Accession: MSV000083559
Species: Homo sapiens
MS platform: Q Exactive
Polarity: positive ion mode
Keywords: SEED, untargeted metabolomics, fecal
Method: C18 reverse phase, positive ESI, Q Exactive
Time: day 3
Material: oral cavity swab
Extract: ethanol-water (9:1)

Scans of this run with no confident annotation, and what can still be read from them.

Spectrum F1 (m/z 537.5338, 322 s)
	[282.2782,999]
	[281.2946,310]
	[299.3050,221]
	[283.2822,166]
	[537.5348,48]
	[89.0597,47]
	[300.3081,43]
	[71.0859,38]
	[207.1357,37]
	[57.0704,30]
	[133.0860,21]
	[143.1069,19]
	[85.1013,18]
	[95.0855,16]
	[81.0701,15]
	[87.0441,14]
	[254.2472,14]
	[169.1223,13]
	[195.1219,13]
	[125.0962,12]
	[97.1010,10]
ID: Tentatively N-[2-(hexadecanoylamino)ethyl]hexadecanamide, CCCCCCCCCCCCCCCC(=O)NCCNC(=O)CCCCCCCCCCCCCCC or a related isomer (C34H68N2O2, [M+H]+). Confidence 0.67.
Candidates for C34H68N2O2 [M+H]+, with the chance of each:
- 67% N-[2-(hexadecanoylamino)ethyl]hexadecanamide, CCCCCCCCCCCCCCCC(=O)NCCNC(=O)CCCCCCCCCCCCCCC
- 33% none of these
Annotated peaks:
- 281.2946 C18H37N2+
- 282.2782 C18H36NO+
- 299.3050 C18H39N2O+
- 537.5348 C34H69N2O2+ (precursor)

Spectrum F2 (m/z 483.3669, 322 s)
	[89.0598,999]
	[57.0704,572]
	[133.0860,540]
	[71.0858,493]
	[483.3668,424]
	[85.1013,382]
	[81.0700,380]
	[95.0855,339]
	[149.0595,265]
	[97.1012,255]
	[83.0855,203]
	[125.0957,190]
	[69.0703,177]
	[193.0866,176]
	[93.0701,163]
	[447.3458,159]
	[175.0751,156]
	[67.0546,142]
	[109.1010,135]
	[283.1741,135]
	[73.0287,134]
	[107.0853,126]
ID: Ion formula probably C28H51O6+. Another ion of the same compound would help confirm this. Confidence 0.59.
Annotated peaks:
- 57.0704 C4H9+
- 67.0546 C5H7+
- 69.0703 C5H9+
- 71.0858 C5H11+
- 73.0287 C3H5O2+
- 81.0700 C6H9+
- 83.0855 C6H11+
- 85.1013 C6H13+
- 93.0701 C7H9+
- 95.0855 C7H11+
- 97.1012 C7H13+
- 107.0853 C8H11+
- 109.1010 C8H13+
- 125.0957 C8H13O+
- 149.0595 C9H9O2+
- 175.0751 C11H11O2+
- 193.0866 C11H13O3+
- 447.3458 C28H47O4+ loss of 2 H2O
- 483.3668 C28H51O6+ (precursor)

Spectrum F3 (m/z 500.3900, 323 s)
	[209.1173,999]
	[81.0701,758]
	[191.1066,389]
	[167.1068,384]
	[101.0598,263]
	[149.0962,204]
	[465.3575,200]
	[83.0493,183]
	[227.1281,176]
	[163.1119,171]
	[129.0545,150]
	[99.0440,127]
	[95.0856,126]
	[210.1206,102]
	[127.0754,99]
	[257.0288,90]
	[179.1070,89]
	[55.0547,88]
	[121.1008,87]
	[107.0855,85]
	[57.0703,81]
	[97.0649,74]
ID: Small ions: 121.1008 C9H13+, 107.0855 C8H11+, 95.0856 C7H11+, 81.0701 C6H9+, 57.0703 C4H9+, 55.0547 C4H7+.

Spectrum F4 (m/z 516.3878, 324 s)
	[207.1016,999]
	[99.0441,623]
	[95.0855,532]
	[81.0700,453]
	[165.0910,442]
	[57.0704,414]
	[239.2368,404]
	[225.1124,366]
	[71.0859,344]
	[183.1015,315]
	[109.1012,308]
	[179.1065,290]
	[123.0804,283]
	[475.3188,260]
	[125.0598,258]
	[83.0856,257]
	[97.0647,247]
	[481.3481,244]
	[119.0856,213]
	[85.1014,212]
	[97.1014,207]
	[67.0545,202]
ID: Likely formula C28H50O7 ([M+NH4]+, ion C28H54NO7+). Confidence 0.80.
Annotated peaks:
- 57.0704 C4H9+
- 67.0545 C5H7+
- 71.0859 C5H11+
- 81.0700 C6H9+
- 83.0856 C6H11+
- 85.1014 C6H13+
- 95.0855 C7H11+
- 97.0647 C6H9O+
- 97.1014 C7H13+
- 99.0441 C5H7O2+
- 109.1012 C8H13+
- 119.0856 C9H11+
- 123.0804 C8H11O+
- 125.0598 C7H9O2+
- 165.0910 C10H13O2+
- 179.1065 C11H15O2+
- 183.1015 C10H15O3+
- 207.1016 C12H15O3+
- 225.1124 C12H17O4+
- 239.2368 C16H31O+

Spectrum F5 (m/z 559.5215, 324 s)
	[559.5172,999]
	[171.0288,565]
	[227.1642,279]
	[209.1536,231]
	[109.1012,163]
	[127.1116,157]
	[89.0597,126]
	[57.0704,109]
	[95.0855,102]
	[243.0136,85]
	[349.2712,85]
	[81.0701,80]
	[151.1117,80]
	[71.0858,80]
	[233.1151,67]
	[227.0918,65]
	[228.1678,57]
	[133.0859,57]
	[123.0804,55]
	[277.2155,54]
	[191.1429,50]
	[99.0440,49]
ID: Small ions: 109.1012 C8H13+, 95.0855 C7H11+, 89.0597 C4H9O2+, 81.0701 C6H9+, 71.0858 C5H11+, 57.0704 C4H9+. Often a marker: 89.0597 (polyethylene glycol unit); isomers are possible.

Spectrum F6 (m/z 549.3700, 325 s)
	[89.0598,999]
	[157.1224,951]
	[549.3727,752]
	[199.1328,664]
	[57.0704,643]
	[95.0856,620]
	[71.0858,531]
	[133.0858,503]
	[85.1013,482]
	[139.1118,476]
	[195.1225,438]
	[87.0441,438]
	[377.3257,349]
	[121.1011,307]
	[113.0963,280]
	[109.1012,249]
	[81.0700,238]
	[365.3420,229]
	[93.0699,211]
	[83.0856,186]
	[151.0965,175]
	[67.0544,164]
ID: Small ions: 121.1011 C9H13+, 109.1012 C8H13+, 95.0856 C7H11+, 93.0699 C7H9+, 89.0598 C4H9O2+, 87.0441 C4H7O2+, 85.1013 C6H13+, 83.0856 C6H11+, 81.0700 C6H9+, 71.0858 C5H11+, 67.0544 C5H7+, 57.0704 C4H9+. Often a marker: 89.0598 (polyethylene glycol unit); isomers are possible.

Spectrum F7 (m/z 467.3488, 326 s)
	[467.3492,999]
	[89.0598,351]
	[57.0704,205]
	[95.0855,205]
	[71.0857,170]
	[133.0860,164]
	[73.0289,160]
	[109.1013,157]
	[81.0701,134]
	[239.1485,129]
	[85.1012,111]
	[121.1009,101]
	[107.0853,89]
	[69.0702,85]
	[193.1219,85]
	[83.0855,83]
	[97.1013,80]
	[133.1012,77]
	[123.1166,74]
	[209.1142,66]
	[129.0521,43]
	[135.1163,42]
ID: Ion formula probably C29H48NaO3+. Another ion of the same compound would help confirm this. Confidence 0.88.
Annotated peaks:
- 57.0704 C4H9+
- 69.0702 C5H9+
- 71.0857 C5H11+
- 73.0289 C3H5O2+
- 81.0701 C6H9+
- 83.0855 C6H11+
- 85.1012 C6H13+
- 95.0855 C7H11+
- 97.1013 C7H13+
- 107.0853 C8H11+
- 109.1013 C8H13+
- 121.1009 C9H13+
- 123.1166 C9H15+
- 129.0521 C4H10NaO3+
- 133.1012 C10H13+
- 135.1163 C10H15+
- 193.1219 C12H17O2+
- 209.1142 C10H18NaO3+
- 467.3492 C29H48NaO3+ (precursor)

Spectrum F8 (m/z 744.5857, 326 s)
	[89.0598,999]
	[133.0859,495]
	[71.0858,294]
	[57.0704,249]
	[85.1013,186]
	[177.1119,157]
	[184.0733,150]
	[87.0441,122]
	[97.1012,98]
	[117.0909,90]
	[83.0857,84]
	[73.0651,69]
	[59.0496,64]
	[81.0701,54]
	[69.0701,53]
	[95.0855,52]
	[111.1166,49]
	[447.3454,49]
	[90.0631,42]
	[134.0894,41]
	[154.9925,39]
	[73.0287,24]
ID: Tentatively CCCCCCCCCCCCCCCCOCCOCCOCCOCCOCCOCCOCCOCCOCCOCCOCCO or a related isomer (C38H78O12, [M+NH4]+). Confidence 0.63.
Candidates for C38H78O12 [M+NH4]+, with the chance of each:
- 63% CCCCCCCCCCCCCCCCOCCOCCOCCOCCOCCOCCOCCOCCOCCOCCOCCO
- 37% none of these
Annotated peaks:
- 57.0704 C4H9+
- 59.0496 C3H7O+
- 69.0701 C5H9+
- 71.0858 C5H11+
- 73.0651 C4H9O+
- 81.0701 C6H9+
- 83.0857 C6H11+
- 85.1013 C6H13+
- 87.0441 C4H7O2+
- 89.0598 C4H9O2+
- 95.0855 C7H11+
- 97.1012 C7H13+
- 111.1166 C8H15+
- 117.0909 C6H13O2+
- 133.0859 C6H13O3+
- 177.1119 C8H17O4+
- 184.0733 C9H12O4+•

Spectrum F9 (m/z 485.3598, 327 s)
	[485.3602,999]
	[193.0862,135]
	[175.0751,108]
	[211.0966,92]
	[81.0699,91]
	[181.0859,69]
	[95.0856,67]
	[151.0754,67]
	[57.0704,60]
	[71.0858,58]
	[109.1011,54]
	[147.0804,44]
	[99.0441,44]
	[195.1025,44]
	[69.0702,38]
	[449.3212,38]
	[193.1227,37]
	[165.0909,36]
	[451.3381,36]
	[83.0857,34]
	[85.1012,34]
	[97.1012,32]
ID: Likely formula C29H50O4 ([M+Na]+, ion C29H50NaO4+). Another ion of the same compound would help confirm this. Confidence 0.82.
Annotated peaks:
- 57.0704 C4H9+
- 69.0702 C5H9+
- 71.0858 C5H11+
- 81.0699 C6H9+
- 83.0857 C6H11+
- 85.1012 C6H13+
- 95.0856 C7H11+
- 97.1012 C7H13+
- 99.0441 C5H7O2+
- 109.1011 C8H13+
- 147.0804 C10H11O+
- 151.0754 C9H11O2+
- 165.0909 C10H13O2+
- 175.0751 C11H11O2+
- 181.0859 C10H13O3+
- 193.0862 C11H13O3+
- 193.1227 C12H17O2+
- 195.1025 C11H15O3+
- 211.0966 C11H15O4+
- 485.3602 C29H50NaO4+ (precursor)

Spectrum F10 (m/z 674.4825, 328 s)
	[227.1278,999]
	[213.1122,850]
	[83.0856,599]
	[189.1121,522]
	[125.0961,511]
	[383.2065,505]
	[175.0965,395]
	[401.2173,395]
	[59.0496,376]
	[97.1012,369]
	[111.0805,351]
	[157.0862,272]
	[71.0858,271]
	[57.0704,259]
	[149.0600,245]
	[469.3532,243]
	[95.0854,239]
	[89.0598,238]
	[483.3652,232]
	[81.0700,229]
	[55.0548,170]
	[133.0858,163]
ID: Ion formula probably C36H68NO10+.
Annotated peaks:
- 55.0548 C4H7+
- 57.0704 C4H9+
- 59.0496 C3H7O+
- 71.0858 C5H11+
- 81.0700 C6H9+
- 83.0856 C6H11+
- 95.0854 C7H11+
- 97.1012 C7H13+
- 111.0805 C7H11O+
- 125.0961 C8H13O+
- 149.0600 C9H9O2+
- 157.0862 C8H13O3+
- 175.0965 C8H15O4+
- 189.1121 C9H17O4+
- 213.1122 C11H17O4+
- 227.1278 C12H19O4+
- 401.2173 C20H33O8+
- 469.3532 C27H49O6+
- 483.3652 C28H51O6+

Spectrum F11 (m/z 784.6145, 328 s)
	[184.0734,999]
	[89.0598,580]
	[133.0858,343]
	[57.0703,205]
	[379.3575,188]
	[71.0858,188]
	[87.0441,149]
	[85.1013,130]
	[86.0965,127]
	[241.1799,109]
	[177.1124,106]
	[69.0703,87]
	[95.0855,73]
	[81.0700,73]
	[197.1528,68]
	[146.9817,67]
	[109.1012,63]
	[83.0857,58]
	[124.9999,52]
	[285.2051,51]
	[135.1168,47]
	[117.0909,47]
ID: Small ions: 109.1012 C8H13+, 95.0855 C7H11+, 89.0598 C4H9O2+, 87.0441 C4H7O2+, 86.0965 C5H12N+, 85.1013 C6H13+, 83.0857 C6H11+, 81.0700 C6H9+, 71.0858 C5H11+, 69.0703 C5H9+, 57.0703 C4H9+. Often a marker: 89.0598 (polyethylene glycol unit); isomers are possible.

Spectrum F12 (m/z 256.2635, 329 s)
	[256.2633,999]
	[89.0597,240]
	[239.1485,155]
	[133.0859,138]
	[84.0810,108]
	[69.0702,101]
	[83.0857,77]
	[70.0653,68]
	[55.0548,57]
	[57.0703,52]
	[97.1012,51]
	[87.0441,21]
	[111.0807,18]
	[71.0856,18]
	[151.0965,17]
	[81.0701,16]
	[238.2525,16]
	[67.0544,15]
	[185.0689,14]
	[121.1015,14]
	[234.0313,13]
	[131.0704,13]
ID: Ion formula probably C16H34NO+.

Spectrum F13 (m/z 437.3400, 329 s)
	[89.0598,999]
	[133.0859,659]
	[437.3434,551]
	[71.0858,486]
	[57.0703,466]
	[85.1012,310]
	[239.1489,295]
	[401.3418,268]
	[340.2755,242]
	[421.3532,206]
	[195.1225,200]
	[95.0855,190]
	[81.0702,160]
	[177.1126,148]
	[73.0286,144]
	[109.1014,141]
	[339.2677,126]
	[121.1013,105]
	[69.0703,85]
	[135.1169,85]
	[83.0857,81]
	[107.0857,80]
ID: Ion formula probably C30H45O2+. Another ion of the same compound would help confirm this. Confidence 0.53.
Annotated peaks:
- 57.0703 C4H9+
- 69.0703 C5H9+
- 71.0858 C5H11+
- 73.0286 C3H5O2+
- 81.0702 C6H9+
- 83.0857 C6H11+
- 85.1012 C6H13+
- 95.0855 C7H11+
- 107.0857 C8H11+
- 109.1014 C8H13+
- 121.1013 C9H13+
- 135.1169 C10H15+
- 339.2677 C24H35O+ loss of C6H10O
- 340.2755 C24H36O+•
- 437.3434 C30H45O2+ (precursor)

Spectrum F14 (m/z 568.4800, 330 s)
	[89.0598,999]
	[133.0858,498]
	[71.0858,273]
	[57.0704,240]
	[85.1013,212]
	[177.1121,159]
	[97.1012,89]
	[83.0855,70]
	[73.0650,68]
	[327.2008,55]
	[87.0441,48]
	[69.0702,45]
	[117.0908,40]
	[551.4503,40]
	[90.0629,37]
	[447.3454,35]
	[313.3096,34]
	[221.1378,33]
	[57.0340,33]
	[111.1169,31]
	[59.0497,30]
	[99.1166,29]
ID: Tentatively CCCCCCCCCCCCCCCCOCCOCCOCCOCCOCCOCCOCCO or a related isomer (C30H62O8, [M+NH4]+). Class: Organooxygen compounds. Confidence 0.65.
Candidates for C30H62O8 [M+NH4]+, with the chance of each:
- 65% CCCCCCCCCCCCCCCCOCCOCCOCCOCCOCCOCCOCCO
- 35% none of these
Annotated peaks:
- 57.0704 C4H9+
- 69.0702 C5H9+
- 71.0858 C5H11+
- 73.0650 C4H9O+
- 83.0855 C6H11+
- 85.1013 C6H13+
- 87.0441 C4H7O2+
- 97.1012 C7H13+
- 117.0908 C6H13O2+
- 327.2008 C14H31O8+
- 551.4503 C30H63O8+ loss of NH3

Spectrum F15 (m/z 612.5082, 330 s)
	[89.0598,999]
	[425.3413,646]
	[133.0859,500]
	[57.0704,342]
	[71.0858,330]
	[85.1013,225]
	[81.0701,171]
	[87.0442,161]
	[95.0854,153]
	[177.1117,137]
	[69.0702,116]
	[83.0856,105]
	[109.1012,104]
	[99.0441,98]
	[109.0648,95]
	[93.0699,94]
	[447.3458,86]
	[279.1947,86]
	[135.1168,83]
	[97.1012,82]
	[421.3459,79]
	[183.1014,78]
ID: Likely formula C32H66O9 ([M+NH4]+, ion C32H70NO9+). Confidence 0.82.
Candidates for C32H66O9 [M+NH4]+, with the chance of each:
- 47% CCCCCCCCCCCCCCCCOCCOCCOCCOCCOCCOCCOCCOCCO
- 53% none of these
Annotated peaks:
- 57.0704 C4H9+
- 69.0702 C5H9+
- 71.0858 C5H11+
- 81.0701 C6H9+
- 83.0856 C6H11+
- 85.1013 C6H13+
- 87.0442 C4H7O2+
- 93.0699 C7H9+
- 95.0854 C7H11+
- 97.1012 C7H13+
- 99.0441 C5H7O2+
- 109.0648 C7H9O+
- 109.1012 C8H13+
- 135.1168 C10H15+
- 183.1014 C10H15O3+
- 279.1947 C17H27O3+

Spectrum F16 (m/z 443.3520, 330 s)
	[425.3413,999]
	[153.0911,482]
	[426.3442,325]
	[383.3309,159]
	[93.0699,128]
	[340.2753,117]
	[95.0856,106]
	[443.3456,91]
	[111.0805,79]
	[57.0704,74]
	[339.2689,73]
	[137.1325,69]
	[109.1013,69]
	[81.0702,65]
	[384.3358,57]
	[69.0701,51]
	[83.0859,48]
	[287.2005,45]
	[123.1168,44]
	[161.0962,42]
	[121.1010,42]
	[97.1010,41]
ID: Likely formula C29H46O3 ([M+H]+, ion C29H47O3+). Confidence 0.83.
Candidates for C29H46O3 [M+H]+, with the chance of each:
- 24% 7-Oxocholesteryl acetate, CC(=O)OC1CCC2(C)C(=CC(=O)C3C2CCC2(C)C(C(C)CCCC(C)C)CCC32)C1
- 4% CC(=O)C1(O)CCC2(C)C(=CC(=O)C3C2CCC2(C)C(C(C)CCCC(C)C)CCC32)C1
- 72% none of these
Annotated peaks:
- 57.0704 C4H9+
- 69.0701 C5H9+
- 81.0702 C6H9+
- 83.0859 C6H11+
- 93.0699 C7H9+
- 95.0856 C7H11+
- 97.1010 C7H13+
- 109.1013 C8H13+
- 111.0805 C7H11O+
- 121.1010 C9H13+
- 123.1168 C9H15+
- 137.1325 C10H17+
- 153.0911 C9H13O2+
- 161.0962 C11H13O+
- 287.2005 C19H27O2+
- 339.2689 C24H35O+
- 340.2753 C24H36O+•
- 383.3309 C27H43O+ loss of C2H4O2
- 425.3413 C29H45O2+ loss of H2O

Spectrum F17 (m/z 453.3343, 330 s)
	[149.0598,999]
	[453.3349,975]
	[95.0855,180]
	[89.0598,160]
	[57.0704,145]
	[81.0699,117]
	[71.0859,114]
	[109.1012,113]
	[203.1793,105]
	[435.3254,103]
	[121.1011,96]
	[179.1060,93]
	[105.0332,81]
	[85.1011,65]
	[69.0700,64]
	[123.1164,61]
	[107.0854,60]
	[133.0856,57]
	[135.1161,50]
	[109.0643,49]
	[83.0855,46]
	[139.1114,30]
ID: Composition C30H45O3+; not identified further. This scan alone may not settle the call. Confidence 0.94.
Annotated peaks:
- 57.0704 C4H9+
- 69.0700 C5H9+
- 71.0859 C5H11+
- 81.0699 C6H9+
- 83.0855 C6H11+
- 85.1011 C6H13+
- 95.0855 C7H11+
- 105.0332 C7H5O+
- 107.0854 C8H11+
- 109.0643 C7H9O+
- 109.1012 C8H13+
- 121.1011 C9H13+
- 123.1164 C9H15+
- 135.1161 C10H15+
- 149.0598 C9H9O2+
- 179.1060 C11H15O2+
- 203.1793 C15H23+
- 435.3254 C30H43O2+ loss of H2O
- 453.3349 C30H45O3+ (precursor)

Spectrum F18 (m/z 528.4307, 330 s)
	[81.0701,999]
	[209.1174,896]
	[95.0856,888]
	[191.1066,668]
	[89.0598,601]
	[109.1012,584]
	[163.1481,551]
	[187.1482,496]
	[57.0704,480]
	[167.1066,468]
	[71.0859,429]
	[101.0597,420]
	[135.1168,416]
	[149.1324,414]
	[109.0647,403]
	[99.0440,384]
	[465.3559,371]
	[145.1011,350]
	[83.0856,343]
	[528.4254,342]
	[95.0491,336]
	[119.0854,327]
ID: Small ions: 163.1481 C12H19+, 149.1324 C11H17+, 145.1011 C11H13+, 135.1168 C10H15+, 119.0854 C9H11+, 109.1012 C8H13+, 95.0856 C7H11+, 89.0598 C4H9O2+, 83.0856 C6H11+, 81.0701 C6H9+, 71.0859 C5H11+, 57.0704 C4H9+. Often a marker: 89.0598 (polyethylene glycol unit); isomers are possible.

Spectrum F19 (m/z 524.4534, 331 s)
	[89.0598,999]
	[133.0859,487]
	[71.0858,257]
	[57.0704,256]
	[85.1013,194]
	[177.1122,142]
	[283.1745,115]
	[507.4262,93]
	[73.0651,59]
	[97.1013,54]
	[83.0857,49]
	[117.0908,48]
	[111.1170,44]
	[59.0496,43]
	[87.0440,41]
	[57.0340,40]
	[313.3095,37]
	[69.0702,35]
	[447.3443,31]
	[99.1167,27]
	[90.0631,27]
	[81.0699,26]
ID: Tentatively CCCCCCCCCCCCCCCCOCCOCCOCCOCCOCCOCCO or a related isomer (C28H58O7, [M+NH4]+). Class: Organooxygen compounds. Confidence 0.65.
Candidates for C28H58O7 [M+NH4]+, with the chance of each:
- 65% CCCCCCCCCCCCCCCCOCCOCCOCCOCCOCCOCCO
- 35% none of these
Annotated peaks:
- 57.0340 C3H5O+
- 57.0704 C4H9+
- 59.0496 C3H7O+
- 71.0858 C5H11+
- 73.0651 C4H9O+
- 83.0857 C6H11+
- 85.1013 C6H13+
- 87.0440 C4H7O2+
- 97.1013 C7H13+
- 111.1170 C8H15+
- 117.0908 C6H13O2+
- 283.1745 C12H27O7+
- 507.4262 C28H59O7+ loss of NH3

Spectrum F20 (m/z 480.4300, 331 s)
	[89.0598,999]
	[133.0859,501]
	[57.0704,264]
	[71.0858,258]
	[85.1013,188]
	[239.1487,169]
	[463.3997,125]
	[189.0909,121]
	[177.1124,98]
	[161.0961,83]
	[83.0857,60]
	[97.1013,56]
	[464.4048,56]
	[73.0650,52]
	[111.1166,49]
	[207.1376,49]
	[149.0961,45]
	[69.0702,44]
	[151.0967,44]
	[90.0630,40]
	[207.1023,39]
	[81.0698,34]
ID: Small ions: 97.1013 C7H13+, 89.0598 C4H9O2+, 85.1013 C6H13+, 83.0857 C6H11+, 73.0650 C4H9O+, 71.0858 C5H11+, 57.0704 C4H9+. Often a marker: 89.0598 (polyethylene glycol unit); isomers are possible.

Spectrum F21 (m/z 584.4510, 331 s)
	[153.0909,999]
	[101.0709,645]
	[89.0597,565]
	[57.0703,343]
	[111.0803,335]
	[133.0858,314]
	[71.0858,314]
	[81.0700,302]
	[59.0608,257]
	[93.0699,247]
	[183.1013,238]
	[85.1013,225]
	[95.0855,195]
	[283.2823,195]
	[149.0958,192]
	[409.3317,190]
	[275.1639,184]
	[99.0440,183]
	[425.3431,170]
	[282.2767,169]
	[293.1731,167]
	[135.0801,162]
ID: Likely formula C33H58O7 ([M+NH4]+, ion C33H62NO7+). Confidence 0.87.
Annotated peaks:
- 57.0703 C4H9+
- 71.0858 C5H11+
- 81.0700 C6H9+
- 85.1013 C6H13+
- 93.0699 C7H9+
- 95.0855 C7H11+
- 99.0440 C5H7O2+
- 111.0803 C7H11O+
- 135.0801 C9H11O+
- 149.0958 C10H13O+
- 153.0909 C9H13O2+
- 183.1013 C10H15O3+
- 275.1639 C17H23O3+
- 293.1731 C17H25O4+
- 409.3317 C25H45O4+

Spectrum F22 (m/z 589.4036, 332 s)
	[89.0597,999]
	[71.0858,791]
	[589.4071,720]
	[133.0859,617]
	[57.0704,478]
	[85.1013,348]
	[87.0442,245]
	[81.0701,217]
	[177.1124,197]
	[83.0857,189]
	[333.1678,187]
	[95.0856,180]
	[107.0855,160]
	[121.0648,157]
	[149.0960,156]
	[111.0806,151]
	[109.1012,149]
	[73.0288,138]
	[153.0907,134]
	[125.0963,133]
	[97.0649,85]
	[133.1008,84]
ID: Ion formula probably C33H58NaO7+. This scan alone may not settle the call. Confidence 0.76.
Annotated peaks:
- 57.0704 C4H9+
- 71.0858 C5H11+
- 73.0288 C3H5O2+
- 81.0701 C6H9+
- 83.0857 C6H11+
- 85.1013 C6H13+
- 87.0442 C4H7O2+
- 95.0856 C7H11+
- 97.0649 C6H9O+
- 107.0855 C8H11+
- 109.1012 C8H13+
- 111.0806 C7H11O+
- 121.0648 C8H9O+
- 125.0963 C8H13O+
- 133.1008 C10H13+
- 149.0960 C10H13O+
- 153.0907 C9H13O2+
- 333.1678 C17H26NaO5+
- 589.4071 C33H58NaO7+ (precursor)
